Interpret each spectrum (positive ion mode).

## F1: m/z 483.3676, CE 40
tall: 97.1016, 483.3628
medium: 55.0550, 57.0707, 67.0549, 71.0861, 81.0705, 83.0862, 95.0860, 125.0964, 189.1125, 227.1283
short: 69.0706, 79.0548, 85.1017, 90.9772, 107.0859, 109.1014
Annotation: Candidate ion formulas, none certain: C28H51O6+, score 0.87. If C28H51O6+: assigned ions: 227.1283 C12H19O4+, 189.1125 C9H17O4+, 125.0964 C8H13O+, 109.1014 C8H13+, 107.0859 C8H11+, 97.1016 C7H13+, 95.0860 C7H11+, 85.1017 C6H13+, 83.0862 C6H11+, 81.0705 C6H9+, 79.0548 C6H7+, 71.0861 C5H11+, 69.0706 C5H9+, 67.0549 C5H7+, 57.0707 C4H9+, 55.0550 C4H7+. RT = 618 s

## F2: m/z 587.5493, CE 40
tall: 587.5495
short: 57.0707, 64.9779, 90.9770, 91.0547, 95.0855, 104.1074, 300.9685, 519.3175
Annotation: Composition C36H72N2NaO2+; not identified further. Another ion of the same compound would help confirm this. RT = 619 s

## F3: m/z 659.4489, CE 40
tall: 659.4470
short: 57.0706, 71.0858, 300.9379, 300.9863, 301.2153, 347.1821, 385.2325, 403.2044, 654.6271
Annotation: Fragments with one fitting formula: 71.0858 C5H11+, 57.0706 C4H9+. RT = 620 s

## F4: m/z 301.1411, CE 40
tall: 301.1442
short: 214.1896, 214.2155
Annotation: Tentative composition C16H22NaO4+. A better scan would help confirm this. The spectrum may be mixed. RT = 620 s

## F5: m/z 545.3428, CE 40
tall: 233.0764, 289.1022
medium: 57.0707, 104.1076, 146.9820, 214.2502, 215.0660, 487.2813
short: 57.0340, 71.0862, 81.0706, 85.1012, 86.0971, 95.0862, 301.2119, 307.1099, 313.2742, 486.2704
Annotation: Fragments with one fitting formula: 104.1076 C5H14NO+, 95.0862 C7H11+, 86.0971 C5H12N+, 85.1012 C6H13+, 81.0706 C6H9+, 71.0862 C5H11+, 57.0707 C4H9+. RT = 620 s

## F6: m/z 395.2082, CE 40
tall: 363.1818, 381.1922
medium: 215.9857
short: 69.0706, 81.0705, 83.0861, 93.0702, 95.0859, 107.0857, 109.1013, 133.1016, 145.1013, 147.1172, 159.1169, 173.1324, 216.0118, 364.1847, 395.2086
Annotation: Neutral losses: CH4O to 363.1818. Fragments with one fitting formula: 173.1324 C13H17+, 159.1169 C12H15+, 147.1172 C11H15+, 145.1013 C11H13+, 133.1016 C10H13+, 109.1013 C8H13+, 107.0857 C8H11+, 95.0859 C7H11+, 93.0702 C7H9+, 83.0861 C6H11+, 81.0705 C6H9+, 69.0706 C5H9+. RT = 621 s

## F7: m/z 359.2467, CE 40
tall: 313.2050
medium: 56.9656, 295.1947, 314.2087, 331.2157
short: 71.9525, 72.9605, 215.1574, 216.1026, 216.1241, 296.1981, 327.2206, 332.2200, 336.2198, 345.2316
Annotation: Neutral losses: C2H4 to 331.2157, C2H6O to 313.2050. RT = 621 s

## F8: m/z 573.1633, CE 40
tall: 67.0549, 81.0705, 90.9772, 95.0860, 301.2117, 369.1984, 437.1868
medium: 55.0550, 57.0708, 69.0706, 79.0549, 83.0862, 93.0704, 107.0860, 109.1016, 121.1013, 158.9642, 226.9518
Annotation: Fragments with one fitting formula: 121.1013 C9H13+, 109.1016 C8H13+, 107.0860 C8H11+, 95.0860 C7H11+, 93.0704 C7H9+, 83.0862 C6H11+, 81.0705 C6H9+, 79.0549 C6H7+, 69.0706 C5H9+, 67.0549 C5H7+, 55.0550 C4H7+. The spectrum may be mixed. RT = 621 s

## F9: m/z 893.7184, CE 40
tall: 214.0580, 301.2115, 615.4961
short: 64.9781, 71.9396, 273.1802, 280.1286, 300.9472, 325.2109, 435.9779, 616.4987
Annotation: Composition C55H98NaO7+; not identified further. A better scan would help confirm this. RT = 622 s

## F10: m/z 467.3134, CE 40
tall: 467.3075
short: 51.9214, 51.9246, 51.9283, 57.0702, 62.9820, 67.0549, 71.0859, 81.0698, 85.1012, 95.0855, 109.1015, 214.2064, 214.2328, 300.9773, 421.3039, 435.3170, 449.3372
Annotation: Fragments with one fitting formula: 109.1015 C8H13+, 95.0855 C7H11+, 85.1012 C6H13+, 81.0698 C6H9+, 71.0859 C5H11+, 67.0549 C5H7+, 57.0702 C4H9+. RT = 622 s

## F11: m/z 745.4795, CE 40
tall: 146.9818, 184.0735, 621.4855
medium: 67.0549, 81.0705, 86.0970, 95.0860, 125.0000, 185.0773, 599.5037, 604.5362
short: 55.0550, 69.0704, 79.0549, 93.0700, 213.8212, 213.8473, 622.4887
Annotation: Fragments with one fitting formula: 95.0860 C7H11+, 93.0700 C7H9+, 86.0970 C5H12N+, 81.0705 C6H9+, 79.0549 C6H7+, 69.0704 C5H9+, 67.0549 C5H7+, 55.0550 C4H7+. RT = 622 s

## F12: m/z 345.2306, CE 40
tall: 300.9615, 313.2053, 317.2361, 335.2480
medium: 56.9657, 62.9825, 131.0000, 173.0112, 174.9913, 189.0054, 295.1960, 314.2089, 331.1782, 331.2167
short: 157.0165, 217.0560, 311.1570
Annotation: Neutral losses: CO to 317.2361, CH4O to 313.2053. RT = 622 s

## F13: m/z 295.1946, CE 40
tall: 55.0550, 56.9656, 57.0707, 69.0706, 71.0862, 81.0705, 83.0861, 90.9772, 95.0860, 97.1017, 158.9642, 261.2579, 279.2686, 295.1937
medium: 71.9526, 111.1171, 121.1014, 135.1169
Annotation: Fragments with one fitting formula: 135.1169 C10H15+, 121.1014 C9H13+, 111.1171 C8H15+, 97.1017 C7H13+, 95.0860 C7H11+, 83.0861 C6H11+, 81.0705 C6H9+, 71.0862 C5H11+, 69.0706 C5H9+, 57.0707 C4H9+, 55.0550 C4H7+. RT = 622 s

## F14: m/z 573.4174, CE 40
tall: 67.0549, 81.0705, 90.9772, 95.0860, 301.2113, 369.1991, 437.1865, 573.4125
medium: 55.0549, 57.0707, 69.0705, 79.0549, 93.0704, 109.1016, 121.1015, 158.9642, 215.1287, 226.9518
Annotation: Fragments with one fitting formula: 121.1015 C9H13+, 109.1016 C8H13+, 95.0860 C7H11+, 93.0704 C7H9+, 81.0705 C6H9+, 79.0549 C6H7+, 69.0705 C5H9+, 67.0549 C5H7+, 57.0707 C4H9+, 55.0549 C4H7+. The spectrum may be mixed. RT = 622 s

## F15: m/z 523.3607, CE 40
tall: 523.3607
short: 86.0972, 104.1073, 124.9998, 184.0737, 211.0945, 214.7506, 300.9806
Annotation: Tentative composition C26H53NO7P+. What was isolated is the M+1 isotope of that ion. RT = 623 s

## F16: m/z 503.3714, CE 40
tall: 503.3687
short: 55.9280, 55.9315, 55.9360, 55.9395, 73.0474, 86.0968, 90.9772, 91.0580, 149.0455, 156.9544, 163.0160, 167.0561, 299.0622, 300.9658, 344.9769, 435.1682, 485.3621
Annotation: Neutral losses: H2O to 485.3621. Fragments with one fitting formula: 86.0968 C5H12N+. Often a marker: 86.0968 (leucine or isoleucine immonium); isomers are possible. The spectrum may be mixed. RT = 623 s

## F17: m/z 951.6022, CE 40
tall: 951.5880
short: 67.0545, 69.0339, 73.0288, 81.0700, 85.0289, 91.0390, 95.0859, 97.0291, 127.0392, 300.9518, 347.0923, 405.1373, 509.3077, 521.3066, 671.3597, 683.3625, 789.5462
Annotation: Fragments with one fitting formula: 127.0392 C6H7O3+, 97.0291 C5H5O2+, 95.0859 C7H11+, 91.0390 C3H7O3+, 85.0289 C4H5O2+, 81.0700 C6H9+, 73.0288 C3H5O2+, 69.0339 C4H5O+, 67.0545 C5H7+. RT = 623 s

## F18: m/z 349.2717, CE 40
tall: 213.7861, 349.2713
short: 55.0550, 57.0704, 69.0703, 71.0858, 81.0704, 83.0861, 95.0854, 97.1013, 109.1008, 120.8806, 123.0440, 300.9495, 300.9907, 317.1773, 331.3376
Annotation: Composition C20H38NaO3+; not identified further. Another ion of the same compound would help confirm this. RT = 623 s

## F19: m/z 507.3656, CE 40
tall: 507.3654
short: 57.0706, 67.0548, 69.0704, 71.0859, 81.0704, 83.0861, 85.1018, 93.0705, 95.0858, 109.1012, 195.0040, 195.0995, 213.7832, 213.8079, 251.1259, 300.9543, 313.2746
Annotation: Composition C28H52NaO6+; not identified further. Likely class: Glycerolipids. A better scan would help confirm this. RT = 623 s.
Fragment ions: 507.3654 = precursor; 313.2746 = C19H37O3+; 251.1259 = C12H20NaO4+; 195.0995 = C9H16NaO3+; 109.1012 = C8H13+; 95.0858 = C7H11+; 93.0705 = C7H9+; 85.1018 = C6H13+; 83.0861 = C6H11+; 81.0704 = C6H9+; 71.0859 = C5H11+; 69.0704 = C5H9+; 67.0548 = C5H7+; 57.0706 = C4H9+

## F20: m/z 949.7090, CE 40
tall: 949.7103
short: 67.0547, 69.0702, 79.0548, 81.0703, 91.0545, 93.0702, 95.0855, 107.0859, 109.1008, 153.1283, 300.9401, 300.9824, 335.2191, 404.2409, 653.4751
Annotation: Fragments with one fitting formula: 153.1283 C10H17O+, 107.0859 C8H11+, 95.0855 C7H11+, 93.0702 C7H9+, 91.0545 C7H7+, 81.0703 C6H9+, 79.0548 C6H7+, 69.0702 C5H9+, 67.0547 C5H7+. Often a marker: 91.0545 (benzyl or tropylium); isomers are possible. RT = 623 s

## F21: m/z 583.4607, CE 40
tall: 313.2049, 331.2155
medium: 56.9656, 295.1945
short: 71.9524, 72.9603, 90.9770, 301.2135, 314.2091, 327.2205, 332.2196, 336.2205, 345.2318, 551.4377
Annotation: Candidate ion formulas, none certain: C33H64N2O4P+, score 0.15. RT = 624 s

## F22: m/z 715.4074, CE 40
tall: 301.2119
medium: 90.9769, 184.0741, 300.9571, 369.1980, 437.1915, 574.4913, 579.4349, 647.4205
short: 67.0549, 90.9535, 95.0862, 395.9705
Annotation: Fragments with one fitting formula: 95.0862 C7H11+, 67.0549 C5H7+. RT = 624 s

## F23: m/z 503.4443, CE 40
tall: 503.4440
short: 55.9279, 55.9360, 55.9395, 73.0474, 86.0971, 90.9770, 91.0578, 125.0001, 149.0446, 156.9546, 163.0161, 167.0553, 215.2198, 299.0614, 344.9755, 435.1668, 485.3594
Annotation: Reads as siloxane background ion. A better scan would help confirm this. RT = 624 s

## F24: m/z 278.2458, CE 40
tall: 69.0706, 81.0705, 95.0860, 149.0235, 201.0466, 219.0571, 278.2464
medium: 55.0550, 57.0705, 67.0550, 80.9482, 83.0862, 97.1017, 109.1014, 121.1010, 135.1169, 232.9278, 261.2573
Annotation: Composition C16H33NNaO+; not identified further. Another ion of the same compound would help confirm this. RT = 624 s.
Fragment ions: 278.2464 = precursor; 135.1169 = C10H15+; 121.1010 = C9H13+; 109.1014 = C8H13+; 97.1017 = C7H13+; 95.0860 = C7H11+; 83.0862 = C6H11+; 81.0705 = C6H9+; 69.0706 = C5H9+; 67.0550 = C5H7+; 57.0705 = C4H9+; 55.0550 = C4H7+

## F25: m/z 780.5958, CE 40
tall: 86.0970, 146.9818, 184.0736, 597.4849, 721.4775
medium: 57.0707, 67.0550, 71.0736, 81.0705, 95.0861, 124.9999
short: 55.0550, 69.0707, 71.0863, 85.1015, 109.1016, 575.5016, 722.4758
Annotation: Fragments with one fitting formula: 109.1016 C8H13+, 95.0861 C7H11+, 86.0970 C5H12N+, 85.1015 C6H13+, 81.0705 C6H9+, 71.0863 C5H11+, 69.0707 C5H9+, 67.0550 C5H7+, 57.0707 C4H9+, 55.0550 C4H7+. The spectrum may be mixed. RT = 624 s

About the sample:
Species: Triticum aestivum
Instrument: Thermo Q Exactive HF-X Orbitrap
Strain: Zhengmai 7698
Material: grain
Method: positive polarity, C18
Extract: 80% methanol
Run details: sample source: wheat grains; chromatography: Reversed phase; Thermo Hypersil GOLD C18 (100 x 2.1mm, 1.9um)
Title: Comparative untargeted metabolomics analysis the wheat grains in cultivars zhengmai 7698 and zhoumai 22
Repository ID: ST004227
